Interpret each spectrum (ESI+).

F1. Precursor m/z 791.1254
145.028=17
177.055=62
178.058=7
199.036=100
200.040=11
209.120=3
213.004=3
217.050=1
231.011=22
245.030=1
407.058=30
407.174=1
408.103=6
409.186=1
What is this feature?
Best ion formula, uncertain: C32H32NaO22+. Confidence 0.80. Elutes at 2.1 min.
Peak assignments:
- 407.058 = C16H16NaO11+
- 231.011 = C6H8NaO8+
- 199.036 = C10H8NaO3+
- 177.055 = C10H9O3+
- 145.028 = C9H5O2+
Ranked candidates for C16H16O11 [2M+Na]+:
- 30% 2-Feruloylhydroxycitric acid, COc1cc(C=CC(=O)OC(C(=O)O)C(O)(CC(=O)O)C(=O)O)ccc1O
- 70% something else

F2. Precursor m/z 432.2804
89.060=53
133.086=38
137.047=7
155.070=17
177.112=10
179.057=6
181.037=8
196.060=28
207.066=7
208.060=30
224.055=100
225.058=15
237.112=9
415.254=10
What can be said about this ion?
Composition C18H42NO10+; not identified further. This scan alone may not settle the call. Confidence 0.93. Elutes at 2.2 min.
Peak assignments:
- 415.254 = C18H39O10+ loss of NH3
- 237.112 = C13H17O4+ loss of C5H25NO6
- 207.066 = C11H11O4+
- 196.060 = C9H10NO4+
- 177.112 = C8H17O4+
- 155.070 = C8H11O3+
- 133.086 = C6H13O3+
- 89.060 = C4H9O2+

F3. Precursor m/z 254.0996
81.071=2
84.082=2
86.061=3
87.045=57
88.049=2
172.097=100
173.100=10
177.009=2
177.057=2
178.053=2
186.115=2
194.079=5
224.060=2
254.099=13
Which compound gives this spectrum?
[M+Na]+ of C10H17NO5; best candidate, uncertain: 2-[acetyl(2-acetyloxyethyl)amino]ethyl acetate, CC(=O)OCCN(CCOC(C)=O)C(C)=O. Likely class: Carboxylic acids and derivatives. Confidence 0.64. Elutes at 2.2 min.
Peak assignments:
- 254.099 = C10H17NNaO5+ precursor
- 194.079 = C8H13NNaO3+ loss of C2H4O2
- 172.097 = C8H14NO3+ loss of C2H3NaO2
- 87.045 = C4H7O2+ loss of C6H10NNaO3
Ranked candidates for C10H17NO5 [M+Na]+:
- 64% 2-[acetyl(2-acetyloxyethyl)amino]ethyl acetate, CC(=O)OCCN(CCOC(C)=O)C(C)=O
- 36% something else

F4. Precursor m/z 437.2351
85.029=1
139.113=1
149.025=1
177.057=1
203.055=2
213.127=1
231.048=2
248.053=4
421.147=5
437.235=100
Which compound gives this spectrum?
Composition C18H38NaO10+; not identified further. Another ion of the same compound would help confirm this. Elutes at 2.2 min.

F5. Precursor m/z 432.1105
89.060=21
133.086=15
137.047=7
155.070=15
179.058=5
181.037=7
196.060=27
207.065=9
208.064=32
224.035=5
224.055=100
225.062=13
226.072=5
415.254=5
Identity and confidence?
By mass alone: 155.070 C8H11O3+, 133.086 C6H13O3+, 89.060 C4H9O2+. Commonly read as 89.060 (polyethylene glycol unit), though other structures fit. Elutes at 2.2 min.

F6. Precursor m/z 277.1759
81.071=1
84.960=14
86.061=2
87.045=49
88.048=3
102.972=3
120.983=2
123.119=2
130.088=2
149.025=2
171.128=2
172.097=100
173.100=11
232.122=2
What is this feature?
Best ion formula, uncertain: C12H25N2O5+. Confidence 0.90. Elutes at 2.2 min.
Peak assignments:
- 172.097 = C8H14NO3+ loss of C4H11NO2
- 87.045 = C4H7O2+ loss of C8H18N2O3

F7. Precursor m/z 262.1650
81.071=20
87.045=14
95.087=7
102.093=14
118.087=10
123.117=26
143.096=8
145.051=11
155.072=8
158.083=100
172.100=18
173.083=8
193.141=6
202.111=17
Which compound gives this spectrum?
Best ion formula, uncertain: C12H24NO5+. This spectrum alone may not be enough to confirm it. Much of the strong signal is not assigned to this ion. Elutes at 2.2 min.

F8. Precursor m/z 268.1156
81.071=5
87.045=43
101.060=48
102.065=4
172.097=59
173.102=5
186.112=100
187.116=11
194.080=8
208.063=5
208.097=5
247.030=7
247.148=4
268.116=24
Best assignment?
C11H19NNaO5+; most likely C11H19NO5 as [M+Na]+. No structure assigned. Likely class: Carboxylic acids and derivatives. Another ion of the same compound would help confirm this. Confidence 0.85. Elutes at 2.2 min.
Peak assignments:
- 268.116 = C11H19NNaO5+ precursor
- 208.097 = C11H14NO3+ loss of H5NaO2
- 194.080 = C8H13NNaO3+ loss of C3H6O2
- 186.112 = C9H16NO3+ loss of C2H3NaO2
- 172.097 = C8H14NO3+ loss of C3H5NaO2
- 101.060 = C5H9O2+ loss of C6H10NNaO3
- 87.045 = C4H7O2+ loss of C7H12NNaO3

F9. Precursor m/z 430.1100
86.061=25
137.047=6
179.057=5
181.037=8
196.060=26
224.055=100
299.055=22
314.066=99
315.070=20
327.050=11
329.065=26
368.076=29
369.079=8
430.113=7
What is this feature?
By mass alone: 86.061 C4H8NO+. Ranked ion formulas (unconfirmed): C19H21NNaO9+ (score 0.11, explains 91%). Elutes at 2.2 min.

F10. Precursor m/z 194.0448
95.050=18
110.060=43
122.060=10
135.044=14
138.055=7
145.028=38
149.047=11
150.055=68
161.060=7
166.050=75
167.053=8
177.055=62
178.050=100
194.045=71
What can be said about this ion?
Composition C9H8NO4+; not identified further. Confidence 1.00. Elutes at 2.3 min.
Peak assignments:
- 194.045 = C9H8NO4+ precursor
- 166.050 = C8H8NO3+ loss of CO
- 150.055 = C8H8NO2+ loss of CO2
- 149.047 = C8H7NO2+•
- 138.055 = C7H8NO2+ loss of C2O2
- 135.044 = C8H7O2+ loss of CHNO2
- 122.060 = C7H8NO+ loss of C2O3
- 110.060 = C6H8NO+ loss of C3O3
- 95.050 = C6H7O+ loss of C3HNO3
Ranked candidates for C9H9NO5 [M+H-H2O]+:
- 30% DIMBOA, COc1ccc2c(c1)OC(O)C(=O)N2O
- 70% something else

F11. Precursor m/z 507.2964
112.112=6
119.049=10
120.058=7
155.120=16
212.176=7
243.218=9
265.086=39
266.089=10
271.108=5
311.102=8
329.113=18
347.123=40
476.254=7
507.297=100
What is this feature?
Mass differences fit CH5N to 476.254. By mass alone: 112.112 C7H14N+. Elutes at 2.3 min.

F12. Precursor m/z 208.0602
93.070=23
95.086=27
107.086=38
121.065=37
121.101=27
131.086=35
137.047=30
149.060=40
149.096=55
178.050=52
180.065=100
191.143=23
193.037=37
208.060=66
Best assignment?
C10H10NO4+; most likely C10H9NO4 as [M+H]+. No structure assigned. Confidence 0.73. Elutes at 2.3 min.
Peak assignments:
- 208.060 = C10H10NO4+ precursor
- 193.037 = C9H7NO4+•
- 180.065 = C9H10NO3+ loss of CO
- 178.050 = C9H8NO3+ loss of CH2O
- 149.060 = C9H9O2+ loss of CHNO2
- 137.047 = C7H7NO2+•
- 121.065 = C8H9O+ loss of C2HNO3
- 93.070 = C7H9+ loss of C3HNO4

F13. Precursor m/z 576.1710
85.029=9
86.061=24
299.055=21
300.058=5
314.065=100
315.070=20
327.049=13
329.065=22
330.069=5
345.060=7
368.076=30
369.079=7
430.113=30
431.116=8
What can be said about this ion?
Best ion formula, uncertain: C27H30NO13+. Another ion of the same compound would help confirm this. Confidence 0.55. Elutes at 2.3 min.
Peak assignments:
- 430.113 = C21H20NO9+ loss of C6H10O4
- 368.076 = C19H14NO7+
- 345.060 = C17H13O8+
- 329.065 = C17H13O7+
- 327.049 = C17H11O7+
- 314.065 = C16H12NO6+
- 299.055 = C16H11O6+
- 86.061 = C4H8NO+
- 85.029 = C4H5O2+

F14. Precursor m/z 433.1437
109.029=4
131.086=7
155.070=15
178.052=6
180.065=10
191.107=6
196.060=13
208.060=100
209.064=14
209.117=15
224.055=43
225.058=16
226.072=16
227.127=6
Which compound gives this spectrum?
By mass alone: 155.070 C8H11O3+, 131.086 C10H11+. Ranked ion formulas (unconfirmed): C21H25N2O6S+ (score 0.17, explains 97%). Elutes at 2.3 min.

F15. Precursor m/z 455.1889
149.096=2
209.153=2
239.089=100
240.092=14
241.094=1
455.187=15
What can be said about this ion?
Likely metal adduct ion. Confidence 0.53. Elutes at 2.3 min.

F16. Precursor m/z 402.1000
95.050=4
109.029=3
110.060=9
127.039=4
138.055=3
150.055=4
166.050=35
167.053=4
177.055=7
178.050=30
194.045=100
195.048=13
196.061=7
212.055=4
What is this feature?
Ranked ion formulas (unconfirmed): C20H20NO6S+ (score 0.68, explains 100%). Top candidate: [M+H]+ of C20H19NO6S. Assuming C20H20NO6S+: fragments: 212.055 C9H10NO5+, 196.061 C9H10NO4+, 194.045 C9H8NO4+, 178.050 C9H8NO3+, 177.055 C10H9O3+, 166.050 C8H8NO3+, 150.055 C8H8NO2+, 110.060 C6H8NO+, 95.050 C6H7O+. Elutes at 2.3 min.

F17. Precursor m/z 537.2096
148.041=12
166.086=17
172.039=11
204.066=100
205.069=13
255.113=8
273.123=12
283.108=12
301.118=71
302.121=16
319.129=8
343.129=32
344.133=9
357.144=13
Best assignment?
Best ion formula, uncertain: C25H33N2O11+. Confidence 0.70. Elutes at 2.3 min.
Peak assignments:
- 357.144 = C19H21N2O5+ loss of C6H12O6
- 343.129 = C18H19N2O5+ loss of C7H14O6
- 319.129 = C16H19N2O5+
- 301.118 = C16H17N2O4+
- 283.108 = C16H15N2O3+
- 273.123 = C15H17N2O3+
- 255.113 = C15H15N2O2+
- 204.066 = C11H10NO3+
- 172.039 = C10H6NO2+
- 166.086 = C9H12NO2+

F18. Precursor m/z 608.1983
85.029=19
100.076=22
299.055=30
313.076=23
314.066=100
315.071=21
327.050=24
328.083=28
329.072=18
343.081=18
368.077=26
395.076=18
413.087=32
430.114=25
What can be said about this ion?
C28H34NO14+; most likely C28H33NO14 as [M+H]+. No structure assigned. Confidence 0.89. Elutes at 2.3 min.
Peak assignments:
- 430.114 = C21H20NO9+ loss of C7H14O5
- 413.087 = C21H17O9+ loss of C7H17NO5
- 368.077 = C19H14NO7+
- 343.081 = C18H15O7+
- 329.072 = C10H17O12+
- 328.083 = C17H14NO6+
- 327.050 = C17H11O7+
- 314.066 = C16H12NO6+
- 313.076 = C10H17O11+
- 299.055 = C16H11O6+
- 100.076 = C5H10NO+
- 85.029 = C4H5O2+

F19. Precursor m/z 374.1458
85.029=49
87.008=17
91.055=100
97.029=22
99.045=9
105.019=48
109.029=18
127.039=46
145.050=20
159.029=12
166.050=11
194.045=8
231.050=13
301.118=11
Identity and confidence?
Tentatively O=C(O)CC(=O)OCC1OC(OCc2ccccc2)C(O)C(O)C1O or a related isomer (C16H20O9, [M+NH4]+). Likely class: Organooxygen compounds. Confidence 0.55. Elutes at 2.4 min.
Peak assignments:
- 231.050 = C9H11O7+ loss of C7H13NO2
- 194.045 = C9H8NO4+ loss of C7H16O5
- 166.050 = C8H8NO3+
- 159.029 = C6H7O5+
- 145.050 = C6H9O4+
- 127.039 = C6H7O3+
- 109.029 = C6H5O2+
- 105.019 = C3H5O4+
- 99.045 = C5H7O2+
- 97.029 = C5H5O2+
- 91.055 = C7H7+
- 87.008 = C3H3O3+
- 85.029 = C4H5O2+
Ranked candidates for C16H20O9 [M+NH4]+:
- 55% O=C(O)CC(=O)OCC1OC(OCc2ccccc2)C(O)C(O)C1O
- 45% something else

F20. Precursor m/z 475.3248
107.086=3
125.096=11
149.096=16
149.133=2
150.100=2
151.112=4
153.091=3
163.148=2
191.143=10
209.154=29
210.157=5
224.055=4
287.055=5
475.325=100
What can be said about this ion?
Best ion formula, uncertain: C24H44N4NaO4+. Another ion of the same compound would help confirm this. Confidence 0.77. Elutes at 2.4 min.
Peak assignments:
- 475.325 = C24H44N4NaO4+ precursor
- 209.154 = C13H21O2+
- 191.143 = C13H19O+
- 163.148 = C12H19+
- 153.091 = C9H13O2+
- 151.112 = C10H15O+
- 149.133 = C11H17+
- 149.096 = C10H13O+
- 125.096 = C8H13O+
- 107.086 = C8H11+

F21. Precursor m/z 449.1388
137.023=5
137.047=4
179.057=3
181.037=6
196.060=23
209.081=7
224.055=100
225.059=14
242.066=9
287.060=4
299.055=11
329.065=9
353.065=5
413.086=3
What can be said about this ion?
C17H25N2O12+; most likely C17H21NO12 as [M+NH4]+. No structure assigned. Confidence 0.84. Elutes at 2.4 min.
Peak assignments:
- 299.055 = C16H11O6+ loss of CH14N2O6
- 242.066 = C10H12NO6+
- 224.055 = C10H10NO5+
- 209.081 = C11H13O4+
- 196.060 = C9H10NO4+
- 137.023 = C7H5O3+

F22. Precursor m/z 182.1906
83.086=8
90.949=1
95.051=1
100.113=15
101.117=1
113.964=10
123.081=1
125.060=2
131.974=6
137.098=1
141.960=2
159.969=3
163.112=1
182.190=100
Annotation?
Composition C12H24N+; not identified further. Elutes at 2.4 min.

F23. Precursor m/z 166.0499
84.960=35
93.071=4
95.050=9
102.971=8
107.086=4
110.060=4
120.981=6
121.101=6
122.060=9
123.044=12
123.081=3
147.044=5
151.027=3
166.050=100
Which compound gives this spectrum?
Probably not a sample metabolite as such: calcium adduct ion, CaC2H12N3O3+. Confidence 0.59. Elutes at 2.4 min.

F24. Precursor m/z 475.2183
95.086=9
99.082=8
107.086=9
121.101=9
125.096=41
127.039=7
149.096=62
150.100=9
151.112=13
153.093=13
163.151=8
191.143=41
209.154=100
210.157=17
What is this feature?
C22H35O11+; most likely C22H34O11 as [M+H]+. No structure assigned. Confidence 0.82. Elutes at 2.4 min.
Peak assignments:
- 209.154 = C13H21O2+
- 191.143 = C13H19O+
- 151.112 = C10H15O+
- 149.096 = C10H13O+
- 127.039 = C6H7O3+
- 125.096 = C8H13O+
- 121.101 = C9H13+
- 107.086 = C8H11+
- 95.086 = C7H11+

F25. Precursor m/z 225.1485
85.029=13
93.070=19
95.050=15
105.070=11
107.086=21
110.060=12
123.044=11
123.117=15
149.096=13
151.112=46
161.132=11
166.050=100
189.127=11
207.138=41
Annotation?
C13H21O3+; most likely C13H20O3 as [M+H]+. No structure assigned. Confidence 0.95. Elutes at 2.4 min.
Peak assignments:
- 207.138 = C13H19O2+ loss of H2O
- 189.127 = C13H17O+ loss of 2 H2O
- 161.132 = C12H17+ loss of CH2O2 + H2O
- 151.112 = C10H15O+ loss of C3H6O2
- 149.096 = C10H13O+ loss of C3H8O2
- 123.117 = C9H15+ loss of C4H6O3
- 123.044 = C7H7O2+ loss of C6H14O
- 107.086 = C8H11+ loss of C5H10O3
- 105.070 = C8H9+ loss of C5H12O3
- 95.050 = C6H7O+ loss of C7H14O2
- 93.070 = C7H9+ loss of C6H12O3
- 85.029 = C4H5O2+ loss of C9H16O

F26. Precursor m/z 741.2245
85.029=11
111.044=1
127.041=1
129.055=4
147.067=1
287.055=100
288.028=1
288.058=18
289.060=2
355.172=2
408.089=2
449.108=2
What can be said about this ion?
Tentatively CC1OC(Oc2c(-c3ccc(O)cc3)oc3cc(OC4OC(CO)C(O)C(O)C4OC4OC(C)C(O)C(O)C4O)cc(O)c3c2=O)C(O)C(O)C1O or a related isomer (C33H40O19, [M+H]+). Likely class: Flavonoids. Confidence 0.53. Elutes at 2.4 min.
Peak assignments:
- 287.055 = C15H11O6+
- 129.055 = C6H9O3+
- 85.029 = C4H5O2+
Ranked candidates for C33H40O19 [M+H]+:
- 16% Kaempferol-3-Glucoside-2''-Rhamnoside-7-Rhamnoside, CC1OC(Oc2cc(O)c3c(=O)c(OC4OC(CO)C(O)C(O)C4OC4OC(C)C(O)C(O)C4O)c(-c4ccc(O)cc4)oc3c2)C(O)C(O)C1O
- 10% CC1OC(Oc2cc(O)c3c(=O)c(OC4OC(C)C(O)C(O)C4OC4OC(CO)C(O)C(O)C4O)c(-c4ccc(O)cc4)oc3c2)C(O)C(O)C1O
- 9% CC1OC(Oc2c(-c3ccc(O)cc3)oc3cc(OC4OC(CO)C(O)C(O)C4OC4OC(C)C(O)C(O)C4O)cc(O)c3c2=O)C(O)C(O)C1O
- 8% CC1OC(Oc2cc(O)c3c(=O)c(OC4OC(C)C(OC5OC(CO)C(O)C(O)C5O)C(O)C4O)c(-c4ccc(O)cc4)oc3c2)C(O)C(O)C1O
- 57% something else

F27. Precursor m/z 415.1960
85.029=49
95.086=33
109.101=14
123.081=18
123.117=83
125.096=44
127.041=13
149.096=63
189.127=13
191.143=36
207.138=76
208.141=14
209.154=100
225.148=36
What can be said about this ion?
C20H31O9+; most likely C20H30O9 as [M+H]+. No structure assigned. Confidence 0.84. Elutes at 2.5 min.
Peak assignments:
- 225.148 = C13H21O3+ loss of C7H10O6
- 209.154 = C13H21O2+
- 207.138 = C13H19O2+
- 191.143 = C13H19O+
- 189.127 = C13H17O+
- 149.096 = C10H13O+
- 125.096 = C8H13O+
- 123.117 = C9H15+
- 123.081 = C8H11O+
- 109.101 = C8H13+
- 95.086 = C7H11+
- 85.029 = C4H5O2+

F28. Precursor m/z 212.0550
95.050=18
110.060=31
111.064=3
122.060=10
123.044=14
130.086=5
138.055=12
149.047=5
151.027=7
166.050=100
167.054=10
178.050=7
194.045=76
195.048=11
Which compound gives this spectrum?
[M+H]+ of C9H9NO5, probably DIMBOA, COc1ccc2c(c1)OC(O)C(=O)N2O. Likely class: Benzoxazines. Confidence 0.79. Elutes at 2.5 min.
Peak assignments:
- 194.045 = C9H8NO4+ loss of H2O
- 166.050 = C8H8NO3+ loss of CH2O2
- 138.055 = C7H8NO2+ loss of C2H2O3
- 123.044 = C7H7O2+ loss of C2H3NO3
- 122.060 = C7H8NO+ loss of C2H2O4
- 110.060 = C6H8NO+ loss of C3H2O4
- 95.050 = C6H7O+ loss of C3H3NO4
Ranked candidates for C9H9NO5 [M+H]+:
- 79% DIMBOA, COc1ccc2c(c1)OC(O)C(=O)N2O
- 21% something else

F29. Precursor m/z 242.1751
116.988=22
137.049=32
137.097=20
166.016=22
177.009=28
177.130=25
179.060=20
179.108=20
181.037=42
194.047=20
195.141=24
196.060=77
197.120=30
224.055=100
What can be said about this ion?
C13H24NO3+; most likely C13H20O3 as [M+NH4]+. No structure assigned. Much of the strong signal is not assigned to this ion. Elutes at 2.5 min.

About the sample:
Sample origin: Zea mays
Acquired on: Q-Exactive
Run details: health: infected; method: Q-Exactive LC-MS/MS
Study: 3D-Maize I
MassIVE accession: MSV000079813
